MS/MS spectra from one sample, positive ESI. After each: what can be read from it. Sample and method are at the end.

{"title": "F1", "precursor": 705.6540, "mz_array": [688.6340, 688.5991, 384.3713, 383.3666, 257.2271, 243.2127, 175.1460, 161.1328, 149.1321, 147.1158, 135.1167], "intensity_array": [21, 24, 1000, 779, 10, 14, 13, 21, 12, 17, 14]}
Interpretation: Ranked ion formulas (unconfirmed): C44H85N2O4+ (score 0.15, explains 82%). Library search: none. tR 10.8 min.

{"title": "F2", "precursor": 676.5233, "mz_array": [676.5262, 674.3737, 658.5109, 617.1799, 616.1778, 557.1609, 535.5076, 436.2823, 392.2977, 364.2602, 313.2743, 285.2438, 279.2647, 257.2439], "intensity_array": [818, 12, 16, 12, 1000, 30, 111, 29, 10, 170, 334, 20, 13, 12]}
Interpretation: Ion formula C37H75NO7P+; adduct and structure open. tR 7.1 min.

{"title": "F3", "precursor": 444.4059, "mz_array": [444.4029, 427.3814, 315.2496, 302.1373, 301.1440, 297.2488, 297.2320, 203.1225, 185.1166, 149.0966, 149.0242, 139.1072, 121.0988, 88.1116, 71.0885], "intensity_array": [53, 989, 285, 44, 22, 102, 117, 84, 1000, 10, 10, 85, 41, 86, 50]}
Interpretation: Ion formula probably C26H54NO4+. This ion alone may not settle the call. tR 8.8 min.

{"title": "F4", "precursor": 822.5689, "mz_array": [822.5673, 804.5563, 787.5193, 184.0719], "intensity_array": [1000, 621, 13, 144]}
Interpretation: Mass differences fit H2O to 804.5563. Ion C46H81NO9P+, likely [M+H]+ of C46H80NO9P; structure open. Likely class: Glycerophospholipids. tR 4.6 min.

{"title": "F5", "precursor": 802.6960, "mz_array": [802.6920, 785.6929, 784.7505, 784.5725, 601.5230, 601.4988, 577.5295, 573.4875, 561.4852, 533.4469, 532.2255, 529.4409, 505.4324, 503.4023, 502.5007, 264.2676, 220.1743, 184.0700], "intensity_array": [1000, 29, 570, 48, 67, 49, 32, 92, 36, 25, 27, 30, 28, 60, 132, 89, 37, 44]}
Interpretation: Ion formula probably C50H92NO6+. This scan alone may not settle the call. tR 9.7 min.

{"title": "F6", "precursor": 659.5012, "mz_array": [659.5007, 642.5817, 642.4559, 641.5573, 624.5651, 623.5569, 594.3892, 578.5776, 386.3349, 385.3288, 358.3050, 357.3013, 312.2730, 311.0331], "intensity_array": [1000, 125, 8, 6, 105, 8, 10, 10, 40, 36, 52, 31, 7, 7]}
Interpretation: Ion formula C39H72KO5+; adduct and structure open. This ion alone may not settle the call. tR 8.1 min.

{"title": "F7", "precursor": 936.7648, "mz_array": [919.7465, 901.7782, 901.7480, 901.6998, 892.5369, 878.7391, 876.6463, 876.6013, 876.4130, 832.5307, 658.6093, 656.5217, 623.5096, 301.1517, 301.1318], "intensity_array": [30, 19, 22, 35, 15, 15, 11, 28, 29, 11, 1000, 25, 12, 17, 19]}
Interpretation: Ion formula probably C59H102NO7+. tR 8.8 min.

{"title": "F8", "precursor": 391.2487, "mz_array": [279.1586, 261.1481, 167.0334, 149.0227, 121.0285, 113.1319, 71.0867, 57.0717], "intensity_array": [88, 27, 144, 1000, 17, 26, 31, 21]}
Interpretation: Ranked ion formulas (unconfirmed): C23H35O5+ (score 0.81, explains 87%). The first would be C23H34O5 as [M+H]+. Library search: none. tR 8.4 min.

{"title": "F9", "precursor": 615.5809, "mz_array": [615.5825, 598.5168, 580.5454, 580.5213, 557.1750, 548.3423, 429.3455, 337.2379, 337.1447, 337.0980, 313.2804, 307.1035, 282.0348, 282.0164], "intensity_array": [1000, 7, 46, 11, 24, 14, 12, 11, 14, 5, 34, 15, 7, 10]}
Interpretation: Ion formula C38H76N2NaO2+; adduct and structure open. This ion alone may not settle the call. tR 8.3 min.

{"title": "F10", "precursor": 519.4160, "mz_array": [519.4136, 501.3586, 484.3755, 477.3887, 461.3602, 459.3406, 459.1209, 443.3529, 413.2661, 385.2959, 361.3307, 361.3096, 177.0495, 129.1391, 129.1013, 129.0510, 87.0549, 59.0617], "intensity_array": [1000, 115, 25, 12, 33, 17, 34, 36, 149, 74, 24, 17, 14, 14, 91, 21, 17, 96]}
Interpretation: Mass differences fit H2O + NH3 to 484.3755. Fragments with one fitting formula: 129.1391 C7H17N2+, 87.0549 C3H7N2O+. No formula scored well. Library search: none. tR 4.5 min.

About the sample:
Source: Mus musculus
Study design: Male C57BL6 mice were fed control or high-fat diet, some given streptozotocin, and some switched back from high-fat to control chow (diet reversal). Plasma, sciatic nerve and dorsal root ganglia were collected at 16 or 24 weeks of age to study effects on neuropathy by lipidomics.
Treatment: control diet
Strain: C57BL/6
Time: 24 weeks of age
Material: plasma
Data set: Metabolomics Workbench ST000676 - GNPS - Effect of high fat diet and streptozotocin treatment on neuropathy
